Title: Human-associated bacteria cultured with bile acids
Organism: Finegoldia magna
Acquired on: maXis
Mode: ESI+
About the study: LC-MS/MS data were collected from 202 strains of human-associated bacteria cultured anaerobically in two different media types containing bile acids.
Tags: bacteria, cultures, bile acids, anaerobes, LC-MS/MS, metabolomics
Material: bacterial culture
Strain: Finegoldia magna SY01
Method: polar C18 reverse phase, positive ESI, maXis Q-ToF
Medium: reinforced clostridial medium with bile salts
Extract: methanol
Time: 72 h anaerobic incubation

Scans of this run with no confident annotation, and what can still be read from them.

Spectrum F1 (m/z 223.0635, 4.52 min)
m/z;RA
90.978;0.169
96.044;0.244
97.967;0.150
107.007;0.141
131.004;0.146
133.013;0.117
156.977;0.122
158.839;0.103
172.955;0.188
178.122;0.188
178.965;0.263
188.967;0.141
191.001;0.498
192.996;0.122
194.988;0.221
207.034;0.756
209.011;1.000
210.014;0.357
Tentative composition C9H19S3+. This scan alone may not settle the call. Some main peaks are unassigned, so the spectrum may be mixed.

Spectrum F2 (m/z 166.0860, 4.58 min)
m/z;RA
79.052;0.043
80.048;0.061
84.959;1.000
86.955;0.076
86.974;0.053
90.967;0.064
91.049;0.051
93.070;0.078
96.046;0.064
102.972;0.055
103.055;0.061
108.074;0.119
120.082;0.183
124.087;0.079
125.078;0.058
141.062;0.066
Ion formula C9H12NO2+; adduct and structure open. Some main peaks are unassigned, so the spectrum may be mixed.

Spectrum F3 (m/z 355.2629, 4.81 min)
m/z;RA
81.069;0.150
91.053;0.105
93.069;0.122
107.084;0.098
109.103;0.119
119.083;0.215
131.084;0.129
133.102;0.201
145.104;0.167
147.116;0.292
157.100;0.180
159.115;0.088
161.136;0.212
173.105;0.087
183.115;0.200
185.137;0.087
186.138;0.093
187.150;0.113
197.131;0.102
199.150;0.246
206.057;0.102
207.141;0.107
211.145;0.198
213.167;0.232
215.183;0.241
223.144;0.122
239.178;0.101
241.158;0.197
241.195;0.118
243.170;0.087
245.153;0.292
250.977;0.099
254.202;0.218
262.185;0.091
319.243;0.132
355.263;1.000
Precursor loses 2 H2O to 319.243. Fragments with one fitting formula: 147.116 C11H15+, 93.069 C7H9+, 81.069 C6H9+.

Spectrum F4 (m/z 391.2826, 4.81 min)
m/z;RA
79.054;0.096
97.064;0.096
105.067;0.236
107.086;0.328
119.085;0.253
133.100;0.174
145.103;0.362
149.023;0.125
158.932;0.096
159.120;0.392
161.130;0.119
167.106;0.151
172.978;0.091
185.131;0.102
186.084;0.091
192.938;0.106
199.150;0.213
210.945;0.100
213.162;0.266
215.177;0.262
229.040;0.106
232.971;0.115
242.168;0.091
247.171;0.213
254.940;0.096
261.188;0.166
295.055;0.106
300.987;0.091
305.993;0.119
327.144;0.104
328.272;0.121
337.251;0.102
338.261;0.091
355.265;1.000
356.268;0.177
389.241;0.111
Ion formula C24H39O4+; adduct and structure open. This scan alone may not settle the call.

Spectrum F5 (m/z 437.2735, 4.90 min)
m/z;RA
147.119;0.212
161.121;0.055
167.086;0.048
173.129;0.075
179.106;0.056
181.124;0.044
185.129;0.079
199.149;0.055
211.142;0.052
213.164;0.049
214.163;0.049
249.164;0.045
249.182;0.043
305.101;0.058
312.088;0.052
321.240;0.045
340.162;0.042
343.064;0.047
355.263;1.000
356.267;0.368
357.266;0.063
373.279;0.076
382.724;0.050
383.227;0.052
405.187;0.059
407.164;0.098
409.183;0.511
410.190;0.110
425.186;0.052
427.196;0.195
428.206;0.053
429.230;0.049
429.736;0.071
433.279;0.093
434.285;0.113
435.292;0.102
Tentative composition C25H41O4S+. This scan alone may not settle the call. Some main peaks are unassigned, so the spectrum may be mixed.

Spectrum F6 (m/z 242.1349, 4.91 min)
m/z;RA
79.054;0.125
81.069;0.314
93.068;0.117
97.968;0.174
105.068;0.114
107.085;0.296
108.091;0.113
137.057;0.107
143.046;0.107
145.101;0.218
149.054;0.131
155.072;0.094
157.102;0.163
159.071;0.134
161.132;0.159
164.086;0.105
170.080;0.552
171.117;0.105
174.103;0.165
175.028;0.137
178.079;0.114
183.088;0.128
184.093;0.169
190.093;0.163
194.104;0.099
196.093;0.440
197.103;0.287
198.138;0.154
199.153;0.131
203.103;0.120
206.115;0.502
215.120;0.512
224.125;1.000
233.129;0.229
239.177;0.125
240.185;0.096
Precursor loses H2O to 224.125, 2 H2O to 206.115, C2H6O to 196.093.

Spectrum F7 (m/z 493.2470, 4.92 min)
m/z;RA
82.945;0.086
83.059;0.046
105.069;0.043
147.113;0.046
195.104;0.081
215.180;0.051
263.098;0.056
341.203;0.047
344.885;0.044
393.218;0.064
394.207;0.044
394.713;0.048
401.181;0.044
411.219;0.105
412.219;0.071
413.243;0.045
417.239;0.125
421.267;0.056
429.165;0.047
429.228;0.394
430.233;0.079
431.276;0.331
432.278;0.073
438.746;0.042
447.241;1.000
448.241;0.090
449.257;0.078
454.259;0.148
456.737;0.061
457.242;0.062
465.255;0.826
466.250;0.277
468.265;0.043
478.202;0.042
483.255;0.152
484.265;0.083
Tentative composition C27H33N4O5+. This scan alone may not settle the call.

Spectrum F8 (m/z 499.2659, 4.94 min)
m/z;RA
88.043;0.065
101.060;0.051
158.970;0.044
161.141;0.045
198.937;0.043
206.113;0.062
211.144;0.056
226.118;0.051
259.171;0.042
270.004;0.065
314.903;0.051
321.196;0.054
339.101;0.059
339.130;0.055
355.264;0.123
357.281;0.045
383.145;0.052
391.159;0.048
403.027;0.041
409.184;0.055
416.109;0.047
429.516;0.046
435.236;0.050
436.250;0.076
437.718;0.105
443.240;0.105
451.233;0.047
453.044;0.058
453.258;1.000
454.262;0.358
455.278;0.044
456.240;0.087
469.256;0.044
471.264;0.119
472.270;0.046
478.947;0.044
Tentative composition C27H40NaO7+. This scan alone may not settle the call.

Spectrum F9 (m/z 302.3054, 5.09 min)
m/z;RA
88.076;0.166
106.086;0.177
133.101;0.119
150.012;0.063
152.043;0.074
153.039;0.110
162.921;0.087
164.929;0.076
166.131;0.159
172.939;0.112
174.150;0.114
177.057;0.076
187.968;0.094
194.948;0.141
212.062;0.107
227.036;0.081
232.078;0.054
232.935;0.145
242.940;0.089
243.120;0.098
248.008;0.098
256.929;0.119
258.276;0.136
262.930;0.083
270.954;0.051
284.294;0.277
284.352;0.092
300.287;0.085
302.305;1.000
Ion formula C18H40NO2+; adduct and structure open.

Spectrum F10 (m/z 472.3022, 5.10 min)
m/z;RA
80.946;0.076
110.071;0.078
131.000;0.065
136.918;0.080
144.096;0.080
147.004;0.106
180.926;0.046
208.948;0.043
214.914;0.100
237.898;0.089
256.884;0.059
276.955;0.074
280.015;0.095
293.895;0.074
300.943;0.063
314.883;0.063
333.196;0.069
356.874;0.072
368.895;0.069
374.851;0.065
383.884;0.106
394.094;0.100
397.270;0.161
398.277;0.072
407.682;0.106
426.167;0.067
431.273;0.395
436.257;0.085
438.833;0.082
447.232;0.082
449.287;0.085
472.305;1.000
Ion formula C26H43NNaO5+; adduct and structure open. This scan alone may not settle the call.

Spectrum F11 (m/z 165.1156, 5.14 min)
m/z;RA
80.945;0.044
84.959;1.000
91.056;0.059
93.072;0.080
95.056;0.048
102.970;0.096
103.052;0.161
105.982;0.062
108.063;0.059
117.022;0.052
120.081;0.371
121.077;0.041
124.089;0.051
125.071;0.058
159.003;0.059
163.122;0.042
Fragments with one fitting formula: 120.081 C8H10N+. Often a marker: 120.081 (phenylalanine immonium); isomers are possible.

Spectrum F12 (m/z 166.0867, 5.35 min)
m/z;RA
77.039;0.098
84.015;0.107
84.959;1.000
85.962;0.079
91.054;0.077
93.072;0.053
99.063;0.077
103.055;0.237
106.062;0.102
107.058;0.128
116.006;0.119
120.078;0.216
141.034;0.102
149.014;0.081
Ion formula C9H12NO2+; adduct and structure open. This scan alone may not settle the call. Some main peaks are unassigned, so the spectrum may be mixed.

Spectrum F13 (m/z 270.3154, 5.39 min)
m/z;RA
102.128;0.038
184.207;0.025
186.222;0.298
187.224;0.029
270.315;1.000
Ion formula C18H40N+; adduct and structure open. Likely class: Organonitrogen compounds. This scan alone may not settle the call.
Peak assignments: 102.128 C6H16N+ (C12H24 lost); 184.207 C12H26N+ (C6H14 lost); 186.222 C12H28N+ (C6H12 lost); 270.315 precursor

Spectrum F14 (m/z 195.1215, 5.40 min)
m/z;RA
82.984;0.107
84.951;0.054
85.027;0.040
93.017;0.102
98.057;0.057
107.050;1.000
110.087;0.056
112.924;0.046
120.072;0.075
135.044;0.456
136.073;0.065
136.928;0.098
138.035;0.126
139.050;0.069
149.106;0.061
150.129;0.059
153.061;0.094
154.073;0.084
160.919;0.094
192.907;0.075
Tentative composition C11H16NO2+. What was isolated is the M+1 isotope of that ion.

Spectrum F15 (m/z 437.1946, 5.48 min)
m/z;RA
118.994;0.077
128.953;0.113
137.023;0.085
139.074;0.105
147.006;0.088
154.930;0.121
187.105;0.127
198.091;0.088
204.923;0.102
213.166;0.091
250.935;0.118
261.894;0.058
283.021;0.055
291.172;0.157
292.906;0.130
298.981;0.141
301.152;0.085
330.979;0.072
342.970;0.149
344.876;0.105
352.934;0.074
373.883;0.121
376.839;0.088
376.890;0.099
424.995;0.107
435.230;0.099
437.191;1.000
Tentative composition C24H30NaO6+. This scan alone may not settle the call. Some main peaks are unassigned, so the spectrum may be mixed.
